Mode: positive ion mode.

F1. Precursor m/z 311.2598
++++ [over 70%]: 311.2603 [precursor]
+ [up to 10%]: 95.0860 [C7H11+] / 97.1016 [C7H13+] / 109.1017 [C8H13+] / 111.1174 [C8H15+] / 121.1018 [C9H13+ loss of C10H22O3] / 123.1174 [C9H15+ loss of C10H20O3] / 135.1174 [C10H15+ loss of C9H20O3] / 149.1336 [C11H17+ loss of C8H18O3] / 163.1494 [C12H19+ loss of C7H16O3] / 219.2116 [C16H27+ loss of C3H8O3] / 237.2226 [C16H29O+ loss of C3H6O2] / 268.2652 / 282.2805
Annotation: Ion formula C19H35O3+; adduct and structure open. Elutes at 13.9 min.

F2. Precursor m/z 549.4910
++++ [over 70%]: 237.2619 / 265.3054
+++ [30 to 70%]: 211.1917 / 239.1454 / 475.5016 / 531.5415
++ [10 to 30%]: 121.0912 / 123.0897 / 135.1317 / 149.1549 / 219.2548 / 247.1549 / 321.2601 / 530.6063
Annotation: Best ion formula, uncertain: C35H65O4+. This scan alone may not settle the call. Some main peaks are unassigned, so the spectrum may be mixed. Elutes at 14.7 min.

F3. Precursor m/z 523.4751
++++ [over 70%]: 523.4747 [precursor]
+++ [30 to 70%]: 95.0860 [C7H11+] / 109.1017 [C8H13+]
++ [10 to 30%]: 97.1018 [C7H13+] / 111.1176 [C8H15+] / 123.1174 [C9H15+] / 211.2073 [C14H27O+] / 239.2399
+ [up to 10%]: 137.1338 [C10H17+] / 243.7537 / 324.0097 / 418.8382 / 434.4268 / 494.5793
Annotation: Best ion formula, uncertain: C33H63O4+. Elutes at 14.6 min.

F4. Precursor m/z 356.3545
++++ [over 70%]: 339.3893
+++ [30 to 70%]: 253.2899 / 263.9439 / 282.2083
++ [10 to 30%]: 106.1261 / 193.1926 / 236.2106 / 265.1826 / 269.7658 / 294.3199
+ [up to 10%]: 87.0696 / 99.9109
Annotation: Best ion formula, uncertain: C22H46NO2+. Elutes at 14.0 min.

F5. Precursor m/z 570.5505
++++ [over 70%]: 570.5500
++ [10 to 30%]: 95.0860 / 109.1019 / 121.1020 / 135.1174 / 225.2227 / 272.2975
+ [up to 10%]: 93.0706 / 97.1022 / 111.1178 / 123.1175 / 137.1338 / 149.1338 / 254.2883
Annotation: Low-mass fragments fit 149.1338 C11H17+, 137.1338 C10H17+, 135.1174 C10H15+, 123.1175 C9H15+, 121.1020 C9H13+, 111.1178 C8H15+, 109.1019 C8H13+, 97.1022 C7H13+, 95.0860 C7H11+, 93.0706 C7H9+. Elutes at 14.2 min.

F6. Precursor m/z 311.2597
++++ [over 70%]: 311.2611 [precursor]
++ [10 to 30%]: 121.1022 [C9H13+ loss of C10H22O3] / 135.1180 [C10H15+ loss of C9H20O3]
+ [up to 10%]: 95.0860 [C7H11+] / 97.1018 [C7H13+] / 109.1021 [C8H13+] / 111.1180 [C8H15+] / 123.1174 [C9H15+ loss of C10H20O3] / 137.1339 [C10H17+ loss of C9H18O3] / 149.1341 [C11H17+ loss of C8H18O3] / 219.2132 / 237.2243 / 268.2646 / 282.2800
Annotation: Ion formula C19H35O3+; adduct and structure open. Elutes at 14.1 min.

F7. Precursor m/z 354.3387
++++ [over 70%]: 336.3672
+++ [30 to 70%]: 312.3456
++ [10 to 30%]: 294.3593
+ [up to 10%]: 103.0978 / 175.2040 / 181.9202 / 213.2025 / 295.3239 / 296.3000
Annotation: Best ion formula, uncertain: C22H44NO2+. Some main peaks are unassigned, so the spectrum may be mixed. Elutes at 14.5 min.

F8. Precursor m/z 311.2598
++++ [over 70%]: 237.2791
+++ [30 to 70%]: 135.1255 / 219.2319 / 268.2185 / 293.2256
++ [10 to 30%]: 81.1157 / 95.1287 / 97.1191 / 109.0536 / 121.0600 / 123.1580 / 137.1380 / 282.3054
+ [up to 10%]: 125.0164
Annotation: Ion formula C19H35O3+; adduct and structure open. This scan alone may not settle the call. Some main peaks are unassigned, so the spectrum may be mixed. Elutes at 13.9 min.

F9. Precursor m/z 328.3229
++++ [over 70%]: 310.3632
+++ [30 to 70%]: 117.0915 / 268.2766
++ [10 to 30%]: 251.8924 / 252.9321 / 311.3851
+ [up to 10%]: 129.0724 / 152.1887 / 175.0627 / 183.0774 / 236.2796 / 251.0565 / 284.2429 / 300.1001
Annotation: Ion formula C20H42NO2+; adduct and structure open. Some main peaks are unassigned, so the spectrum may be mixed. Elutes at 13.7 min.

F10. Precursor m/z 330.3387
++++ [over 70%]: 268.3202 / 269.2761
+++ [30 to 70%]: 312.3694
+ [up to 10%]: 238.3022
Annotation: Ion formula C20H44NO2+; adduct and structure open. This scan alone may not settle the call. Some main peaks are unassigned, so the spectrum may be mixed. Elutes at 13.7 min.

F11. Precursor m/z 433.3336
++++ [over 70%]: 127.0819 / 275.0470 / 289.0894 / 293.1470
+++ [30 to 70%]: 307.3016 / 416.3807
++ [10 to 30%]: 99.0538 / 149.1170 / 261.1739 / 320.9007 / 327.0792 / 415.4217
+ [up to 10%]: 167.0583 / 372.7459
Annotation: Best ion formula, uncertain: C27H45O4+. This scan alone may not settle the call. Some main peaks are unassigned, so the spectrum may be mixed. Elutes at 14.5 min.

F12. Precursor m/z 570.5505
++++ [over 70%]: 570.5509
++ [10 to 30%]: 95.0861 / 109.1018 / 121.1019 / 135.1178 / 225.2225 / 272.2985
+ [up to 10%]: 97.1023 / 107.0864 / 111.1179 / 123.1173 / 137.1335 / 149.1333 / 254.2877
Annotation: Low-mass fragments fit 149.1333 C11H17+, 137.1335 C10H17+, 135.1178 C10H15+, 123.1173 C9H15+, 121.1019 C9H13+, 111.1179 C8H15+, 109.1018 C8H13+, 107.0864 C8H11+, 97.1023 C7H13+, 95.0861 C7H11+. Elutes at 14.4 min.

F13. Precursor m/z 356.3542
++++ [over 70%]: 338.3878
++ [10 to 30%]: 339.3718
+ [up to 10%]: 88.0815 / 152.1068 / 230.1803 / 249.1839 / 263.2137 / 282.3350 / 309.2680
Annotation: Ion formula C22H46NO2+; adduct and structure open. Some main peaks are unassigned, so the spectrum may be mixed. Elutes at 13.6 min.

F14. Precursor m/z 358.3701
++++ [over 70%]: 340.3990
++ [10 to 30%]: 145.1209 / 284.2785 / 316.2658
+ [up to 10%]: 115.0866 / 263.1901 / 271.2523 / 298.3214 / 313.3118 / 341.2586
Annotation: Best ion formula, uncertain: C22H48NO2+. Elutes at 14.3 min.

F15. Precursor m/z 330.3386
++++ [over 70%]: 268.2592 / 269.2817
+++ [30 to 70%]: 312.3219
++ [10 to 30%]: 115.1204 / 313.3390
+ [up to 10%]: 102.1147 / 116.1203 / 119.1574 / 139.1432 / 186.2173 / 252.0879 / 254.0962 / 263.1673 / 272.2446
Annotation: Best ion formula, uncertain: C20H44NO2+. This scan alone may not settle the call. Some main peaks are unassigned, so the spectrum may be mixed. Elutes at 14.2 min.

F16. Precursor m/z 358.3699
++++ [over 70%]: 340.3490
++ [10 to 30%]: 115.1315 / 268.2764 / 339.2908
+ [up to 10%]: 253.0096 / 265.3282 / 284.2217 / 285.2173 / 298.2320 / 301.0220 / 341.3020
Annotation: Best ion formula, uncertain: C22H48NO2+. Elutes at 13.9 min.

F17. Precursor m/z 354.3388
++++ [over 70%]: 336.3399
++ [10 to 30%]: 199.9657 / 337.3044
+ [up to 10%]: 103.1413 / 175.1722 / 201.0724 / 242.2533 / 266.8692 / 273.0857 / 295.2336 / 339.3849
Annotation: Best ion formula, uncertain: C22H44NO2+. This scan alone may not settle the call. Some main peaks are unassigned, so the spectrum may be mixed. Elutes at 13.7 min.

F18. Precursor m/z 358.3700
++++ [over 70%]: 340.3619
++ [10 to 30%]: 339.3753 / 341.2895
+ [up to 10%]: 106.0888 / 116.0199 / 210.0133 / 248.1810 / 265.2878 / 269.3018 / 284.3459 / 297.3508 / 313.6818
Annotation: Best ion formula, uncertain: C22H48NO2+. This scan alone may not settle the call. Elutes at 13.7 min.

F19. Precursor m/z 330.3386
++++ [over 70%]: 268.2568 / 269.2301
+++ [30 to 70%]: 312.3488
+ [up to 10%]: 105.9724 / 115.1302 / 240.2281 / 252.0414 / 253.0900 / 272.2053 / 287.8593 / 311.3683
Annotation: Best ion formula, uncertain: C20H44NO2+. This scan alone may not settle the call. Some main peaks are unassigned, so the spectrum may be mixed. Elutes at 14.6 min.

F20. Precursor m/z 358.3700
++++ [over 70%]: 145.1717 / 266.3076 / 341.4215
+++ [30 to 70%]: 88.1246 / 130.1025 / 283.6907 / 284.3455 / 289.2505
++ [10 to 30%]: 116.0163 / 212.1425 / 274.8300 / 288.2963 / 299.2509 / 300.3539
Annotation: Best ion formula, uncertain: C22H48NO2+. Elutes at 14.4 min.

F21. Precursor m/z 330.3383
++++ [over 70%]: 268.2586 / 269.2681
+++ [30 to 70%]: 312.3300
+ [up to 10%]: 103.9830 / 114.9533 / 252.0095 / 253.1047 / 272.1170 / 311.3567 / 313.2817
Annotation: Best ion formula, uncertain: C20H44NO2+. This scan alone may not settle the call. Some main peaks are unassigned, so the spectrum may be mixed. Elutes at 14.0 min.

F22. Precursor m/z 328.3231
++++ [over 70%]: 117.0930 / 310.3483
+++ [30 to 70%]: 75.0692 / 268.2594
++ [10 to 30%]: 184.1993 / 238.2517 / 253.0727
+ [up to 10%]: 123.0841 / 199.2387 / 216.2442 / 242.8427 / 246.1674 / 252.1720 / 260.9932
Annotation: Best ion formula, uncertain: C20H42NO2+. Some main peaks are unassigned, so the spectrum may be mixed. Elutes at 14.2 min.

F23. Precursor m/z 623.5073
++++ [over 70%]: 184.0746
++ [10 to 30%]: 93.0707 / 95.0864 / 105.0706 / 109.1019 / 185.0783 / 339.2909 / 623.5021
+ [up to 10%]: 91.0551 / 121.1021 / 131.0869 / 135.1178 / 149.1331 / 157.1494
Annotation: Candidate ion formulas, none certain: C41H67O4+ (61% of fragment height). Top candidate: [M+H]+ of C41H66O4. If C41H67O4+: main product ions: 339.2909 C21H39O3+, 149.1331 C11H17+, 135.1178 C10H15+, 131.0869 C10H11+, 121.1021 C9H13+, 109.1019 C8H13+, 105.0706 C8H9+, 95.0864 C7H11+, 93.0707 C7H9+, 91.0551 C7H7+. Elutes at 14.2 min.

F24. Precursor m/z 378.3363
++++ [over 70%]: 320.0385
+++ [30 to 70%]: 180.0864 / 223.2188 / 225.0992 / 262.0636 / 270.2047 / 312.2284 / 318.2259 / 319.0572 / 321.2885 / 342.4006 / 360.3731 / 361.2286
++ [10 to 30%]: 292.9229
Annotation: Ion formula C22H45NNaO2+; adduct and structure open. Another ion of the same compound would help confirm this. Some main peaks are unassigned, so the spectrum may be mixed. Elutes at 14.5 min.

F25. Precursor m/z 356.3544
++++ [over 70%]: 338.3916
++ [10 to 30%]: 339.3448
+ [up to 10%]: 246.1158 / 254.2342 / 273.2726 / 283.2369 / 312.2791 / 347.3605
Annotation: Best ion formula, uncertain: C22H46NO2+. Some main peaks are unassigned, so the spectrum may be mixed. Elutes at 14.1 min.

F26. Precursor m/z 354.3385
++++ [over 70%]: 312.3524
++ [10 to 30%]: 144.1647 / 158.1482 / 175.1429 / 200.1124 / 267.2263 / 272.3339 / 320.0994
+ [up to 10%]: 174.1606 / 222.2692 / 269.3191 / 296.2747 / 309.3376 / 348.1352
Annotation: Best ion formula, uncertain: C22H44NO2+. This scan alone may not settle the call. Some main peaks are unassigned, so the spectrum may be mixed. Elutes at 14.0 min.

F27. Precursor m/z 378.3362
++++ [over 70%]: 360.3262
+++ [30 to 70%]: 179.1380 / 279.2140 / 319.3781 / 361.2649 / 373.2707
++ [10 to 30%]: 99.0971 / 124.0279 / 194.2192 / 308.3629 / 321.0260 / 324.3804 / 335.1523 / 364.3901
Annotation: Ion formula C22H45NNaO2+; adduct and structure open. Another ion of the same compound would help confirm this. Some main peaks are unassigned, so the spectrum may be mixed. Elutes at 14.0 min.

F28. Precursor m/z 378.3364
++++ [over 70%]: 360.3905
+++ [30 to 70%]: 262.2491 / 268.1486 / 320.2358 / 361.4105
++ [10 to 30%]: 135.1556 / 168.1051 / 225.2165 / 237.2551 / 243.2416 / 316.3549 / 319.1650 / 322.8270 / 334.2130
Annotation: Ion formula C22H45NNaO2+; adduct and structure open. Another ion of the same compound would help confirm this. Some main peaks are unassigned, so the spectrum may be mixed. Elutes at 13.8 min.

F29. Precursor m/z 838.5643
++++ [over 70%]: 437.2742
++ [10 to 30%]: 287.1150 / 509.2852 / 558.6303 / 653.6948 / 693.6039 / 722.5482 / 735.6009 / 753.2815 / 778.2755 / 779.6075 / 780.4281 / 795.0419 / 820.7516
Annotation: Best ion formula, uncertain: C46H81NO10P+. This scan alone may not settle the call. Elutes at 13.9 min.

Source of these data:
Species: Homo sapiens
Mass spectrometer: LTQ Orbitrap Velos
Sample: treatment: viral protein N plasmid; time: 48 h; material: cells; strain: HEK293T
Project: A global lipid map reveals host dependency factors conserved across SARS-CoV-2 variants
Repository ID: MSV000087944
